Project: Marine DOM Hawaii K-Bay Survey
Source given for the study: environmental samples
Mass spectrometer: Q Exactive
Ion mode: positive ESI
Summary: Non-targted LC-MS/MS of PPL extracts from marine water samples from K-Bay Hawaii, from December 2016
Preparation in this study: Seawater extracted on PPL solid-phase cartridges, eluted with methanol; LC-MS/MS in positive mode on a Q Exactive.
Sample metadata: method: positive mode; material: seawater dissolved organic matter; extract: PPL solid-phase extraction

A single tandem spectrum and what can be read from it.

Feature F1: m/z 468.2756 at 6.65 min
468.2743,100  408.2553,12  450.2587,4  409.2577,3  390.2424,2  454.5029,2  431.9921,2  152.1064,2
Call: Fragments: 408.2553 C26H34NO3+, 390.2424 C26H32NO2+, 152.1064 C9H14NO+. Best ion formula, uncertain: C28H38NO5+.
Candidates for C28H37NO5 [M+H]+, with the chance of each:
CC(=O)OC1CC2C3(C)C=CC(=O)C(C)(C)C3CC(O)C2(C)C2=CCC(C3=CCN=C3O)C21C, p=0.12
CC(=O)OC1CC2C(C)(C)C(=O)C=CC2(C)C2CCC3(C)C(=CC(=O)OC3C3=CNCC3)C12C, p=0.03
other, p=0.85
